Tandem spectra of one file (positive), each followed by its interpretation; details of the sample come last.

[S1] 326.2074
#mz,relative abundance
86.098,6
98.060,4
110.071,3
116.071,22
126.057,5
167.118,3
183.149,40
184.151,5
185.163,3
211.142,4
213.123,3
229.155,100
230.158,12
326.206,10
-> Tentatively Pro-Pro-Ile, CCC(C)C(NC(=O)C1CCCN1C(=O)C1CCCN1)C(=O)O or a related isomer (C16H27N3O4, [M+H]+). Class: Polypeptides. Confidence 0.51. tR 1.9 min.
Peak assignments: 86.098 = C5H12N+; 98.060 = C5H8NO+; 116.071 = C5H10NO2+; 126.057 = C6H8NO2+; 183.149 = C10H19N2O+; 229.155 = C11H21N2O3+ (loss of C5H7NO); 326.206 = C16H28N3O4+ (precursor)
Structure candidates for C16H27N3O4 [M+H]+, most likely first: Pro-Ile-Pro, CCC(C)C(NC(=O)C1CCCN1)C(=O)N1CCCC1C(=O)O, p=0.20; Pro-Pro-Ile, CCC(C)C(NC(=O)C1CCCN1C(=O)C1CCCN1)C(=O)O, p=0.11; Pro-Leu-Pro, CC(C)CC(NC(=O)C1CCCN1)C(=O)N1CCCC1C(=O)O, p=0.08; Pro-Pro-Leu, CC(C)CC(NC(=O)C1CCCN1C(=O)C1CCCN1)C(=O)O, p=0.05; something else, p=0.56

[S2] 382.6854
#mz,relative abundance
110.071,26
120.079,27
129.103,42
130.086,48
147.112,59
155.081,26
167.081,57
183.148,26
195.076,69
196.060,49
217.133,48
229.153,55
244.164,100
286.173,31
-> Not annotated. tR 1.9 min.

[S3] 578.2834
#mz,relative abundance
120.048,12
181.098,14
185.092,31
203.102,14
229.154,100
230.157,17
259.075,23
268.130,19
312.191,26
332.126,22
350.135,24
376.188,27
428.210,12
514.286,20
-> Likely formula C24H43N5O9S ([M+H]+, ion C24H44N5O9S+). Confidence 0.85. tR 1.9 min.
Peak assignments: 120.048 = C4H10NOS+; 181.098 = C9H13N2O2+; 185.092 = C8H13N2O3+; 203.102 = C8H15N2O4+; 229.154 = C11H21N2O3+; 268.130 = C12H18N3O4+

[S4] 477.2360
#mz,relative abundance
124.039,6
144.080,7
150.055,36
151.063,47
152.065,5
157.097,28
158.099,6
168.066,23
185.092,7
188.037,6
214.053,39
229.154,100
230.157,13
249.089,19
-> Likely formula C20H36N4O7S ([M+H]+, ion C20H37N4O7S+). Class: Polypeptides. Confidence 0.90. tR 1.9 min.
Peak assignments: 124.039 = C6H6NO2+; 144.080 = C10H10N+; 150.055 = C8H8NO2+; 157.097 = C7H13N2O2+; 168.066 = C8H10NO3+; 185.092 = C8H13N2O3+; 188.037 = C7H10NO3S+; 229.154 = C11H21N2O3+
Structure candidates for C20H36N4O7S [M+H]+, most likely first: CCC(C)C(NC(=O)C1CCCN1C(=O)C(CCS(C)=O)NC(=O)C(N)C(C)O)C(=O)O (in silico), p=0.08; CC(C)CC(NC(=O)C1CCCN1C(=O)C(CCS(C)=O)NC(=O)C(N)C(C)O)C(=O)O (in silico), p=0.03; something else, p=0.89

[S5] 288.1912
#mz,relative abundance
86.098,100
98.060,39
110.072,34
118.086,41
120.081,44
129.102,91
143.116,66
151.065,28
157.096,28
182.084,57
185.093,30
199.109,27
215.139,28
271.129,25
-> Likely formula C13H25N3O4 ([M+H]+, ion C13H26N3O4+). A better scan would help confirm this. Confidence 0.73. tR 2.0 min.
Peak assignments: 86.098 = C5H12N+; 98.060 = C5H8NO+; 110.072 = C5H8N3+; 118.086 = C5H12NO2+; 120.081 = C8H10N+; 129.102 = C6H13N2O+; 143.116 = C7H15N2O+; 157.096 = C7H13N2O2+; 185.093 = C8H13N2O3+; 199.109 = C9H15N2O3+ (loss of C4H11NO); 215.139 = C10H19N2O3+ (loss of C3H7NO)
Structure candidates for C13H25N3O4 [M+H]+, most likely first: Leu-Gly-Val, CC(C)CC(N)C(=O)NCC(=O)NC(C(=O)O)C(C)C, p=0.14; Gly-Ile-Val, CCC(C)C(NC(=O)CN)C(=O)NC(C(=O)O)C(C)C, p=0.11; Gly-Leu-Val, CC(C)CC(NC(=O)CN)C(=O)NC(C(=O)O)C(C)C, p=0.09; Ile-Gly-Val, CCC(C)C(N)C(=O)NCC(=O)NC(C(=O)O)C(C)C, p=0.04; something else, p=0.62

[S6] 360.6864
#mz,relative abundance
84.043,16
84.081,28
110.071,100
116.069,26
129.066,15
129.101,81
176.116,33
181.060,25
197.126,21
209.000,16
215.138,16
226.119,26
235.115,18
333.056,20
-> Fragments with one fitting formula: 116.069 C5H10NO2+, 84.081 C5H10N+. tR 2.0 min.

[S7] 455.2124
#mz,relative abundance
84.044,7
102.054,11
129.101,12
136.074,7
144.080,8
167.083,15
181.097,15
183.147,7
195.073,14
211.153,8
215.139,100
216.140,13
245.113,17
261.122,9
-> Likely formula C20H30N4O8 ([M+H]+, ion C20H31N4O8+). Confidence 0.87. tR 2.0 min.
Peak assignments: 84.044 = C4H6NO+; 102.054 = C4H8NO2+; 129.101 = C6H13N2O+; 144.080 = C10H10N+; 167.083 = C8H11N2O2+; 181.097 = C9H13N2O2+; 183.147 = C10H19N2O+; 195.073 = C4H11N4O5+; 211.153 = C10H19N4O+; 215.139 = C10H19N2O3+; 245.113 = C10H17N2O5+
Structure candidates for C20H30N4O8 [M+H]+, most likely first: CC(C)C(NC(=O)C1CCCN1C(=O)C(CCC(=O)O)NC(=O)C1CCC(=O)N1)C(=O)O (in silico), p=0.16; something else, p=0.84

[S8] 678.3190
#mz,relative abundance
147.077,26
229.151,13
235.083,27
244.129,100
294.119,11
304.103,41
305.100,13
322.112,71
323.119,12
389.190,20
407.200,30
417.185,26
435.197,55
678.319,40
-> Ion formula probably C29H44N9O10+. Confidence 0.61. tR 2.1 min.
Peak assignments: 147.077 = C5H11N2O3+; 678.319 = C29H44N9O10+ (precursor)

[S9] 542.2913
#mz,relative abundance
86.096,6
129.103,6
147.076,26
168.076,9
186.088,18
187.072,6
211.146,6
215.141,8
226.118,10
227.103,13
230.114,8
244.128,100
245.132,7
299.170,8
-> Likely formula C23H39N7O8 ([M+H]+, ion C23H40N7O8+). Class: Polypeptides. A better scan would help confirm this. Confidence 0.90. tR 2.1 min.
Peak assignments: 86.096 = C5H12N+; 129.103 = C6H13N2O+; 147.076 = C5H11N2O3+; 168.076 = C7H10N3O2+; 186.088 = C7H12N3O3+; 211.146 = C11H19N2O2+; 226.118 = C10H16N3O3+
Structure candidates for C23H39N7O8 [M+H]+, most likely first: CC(C)CC(NC(=O)CNC(=O)C(N)CCC(N)=O)C(=O)N1CCCC1C(=O)NC(CCC(N)=O)C(=O)O (in silico), p=0.08; CCC(C)C(NC(=O)CNC(=O)C(N)CCC(N)=O)C(=O)N1CCCC1C(=O)NC(CCC(N)=O)C(=O)O (in silico), p=0.03; something else, p=0.89

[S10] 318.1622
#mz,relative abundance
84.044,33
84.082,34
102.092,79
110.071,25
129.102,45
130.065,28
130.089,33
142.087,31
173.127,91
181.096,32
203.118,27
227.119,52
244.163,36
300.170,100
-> Ion formula probably C13H24N3O6+. A better scan would help confirm this. Confidence 0.52. tR 2.1 min.
Peak assignments: 84.044 = C4H6NO+; 84.082 = C5H10N+; 102.092 = C5H12NO+; 110.071 = C5H8N3+; 129.102 = C6H13N2O+; 130.065 = C9H8N+; 142.087 = C7H12NO2+; 173.127 = C8H17N2O2+; 181.096 = C9H13N2O2+; 203.118 = C12H15N2O+; 244.163 = C11H22N3O3+ (loss of C2H2O3)

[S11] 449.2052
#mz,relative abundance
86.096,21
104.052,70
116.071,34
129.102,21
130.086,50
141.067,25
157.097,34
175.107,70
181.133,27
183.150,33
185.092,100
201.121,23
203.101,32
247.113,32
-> Likely formula C18H32N4O7S ([M+H]+, ion C18H33N4O7S+). Confidence 0.75. tR 2.1 min.
Peak assignments: 86.096 = C5H12N+; 104.052 = C4H10NS+; 116.071 = C5H10NO2+; 129.102 = C6H13N2O+; 130.086 = C6H12NO2+; 141.067 = C6H9N2O2+; 157.097 = C7H13N2O2+; 175.107 = C7H15N2O3+; 181.133 = C10H17N2O+; 183.150 = C10H19N2O+; 185.092 = C8H13N2O3+; 201.121 = C9H17N2O3+; 203.101 = C8H15N2O4+
Structure candidates for C18H32N4O7S [M+H]+, most likely first: CSCCC(NC(=O)C(NC(=O)C(N)C(C)O)C(C)O)C(=O)N1CCCC1C(=O)O, p=0.38; something else, p=0.62

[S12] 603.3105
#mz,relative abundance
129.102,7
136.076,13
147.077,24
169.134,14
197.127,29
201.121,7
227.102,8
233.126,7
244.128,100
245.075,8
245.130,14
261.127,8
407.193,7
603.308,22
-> Likely CC(C)C(N)C(=O)N1CCCC1C(=O)NC(Cc1ccc(O)cc1)C(=O)N1CCCC1C(=O)NC(CCC(N)=O)C(=O)O or a close isomer (C29H42N6O8, [M+H]+). Confidence 0.71. tR 2.1 min.
Peak assignments: 129.102 = C6H13N2O+; 136.076 = C8H10NO+; 147.077 = C5H11N2O3+; 169.134 = C9H17N2O+; 261.127 = C19H17O+; 603.308 = C29H43N6O8+ (precursor)
Structure candidates for C29H42N6O8 [M+H]+, most likely first: CC(C)C(N)C(=O)N1CCCC1C(=O)NC(Cc1ccc(O)cc1)C(=O)N1CCCC1C(=O)NC(CCC(N)=O)C(=O)O, p=0.71; something else, p=0.29

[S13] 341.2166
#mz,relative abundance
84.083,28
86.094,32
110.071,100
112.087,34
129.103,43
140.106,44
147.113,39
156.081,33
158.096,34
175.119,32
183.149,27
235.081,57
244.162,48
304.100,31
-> Ion formula probably C16H29N4O4+. A better scan would help confirm this. Confidence 0.71. tR 2.1 min.
Peak assignments: 110.071 = C5H8N3+; 112.087 = C5H10N3+; 129.103 = C6H13N2O+; 140.106 = C8H14NO+; 147.113 = C6H15N2O2+; 156.081 = C11H10N+; 158.096 = C11H12N+; 175.119 = C6H15N4O2+; 183.149 = C10H19N2O+

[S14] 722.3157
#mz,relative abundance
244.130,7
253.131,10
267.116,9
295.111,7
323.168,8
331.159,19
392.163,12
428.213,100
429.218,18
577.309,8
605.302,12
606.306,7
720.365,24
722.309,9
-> Likely formula C32H47N7O10S ([M+H]+, ion C32H48N7O10S+). A better scan would help confirm this. Confidence 0.75. tR 2.1 min.
Structure candidates for C32H47N7O10S [M+H]+, most likely first: CS(=O)CCC(N)C(=O)NC(Cc1ccccc1)C(=O)N1CCCC1C(=O)N1CCCC1C(=O)NC(CCC(N)=O)C(=O)NC(CO)C(=O)O (in silico), p=0.14; something else, p=0.86

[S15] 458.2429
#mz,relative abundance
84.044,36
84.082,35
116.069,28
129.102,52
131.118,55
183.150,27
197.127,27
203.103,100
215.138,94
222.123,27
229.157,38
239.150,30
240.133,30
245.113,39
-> Fragments with one fitting formula: 116.069 C5H10NO2+, 84.082 C5H10N+. tR 2.2 min.

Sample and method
Source given for the study: environmental samples
Instrument: maXis
Preparation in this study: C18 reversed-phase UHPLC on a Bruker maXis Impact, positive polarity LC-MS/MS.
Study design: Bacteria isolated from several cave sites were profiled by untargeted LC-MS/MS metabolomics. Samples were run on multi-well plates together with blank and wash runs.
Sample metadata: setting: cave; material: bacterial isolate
Study: Cave Bacteria Metabolic Profiling
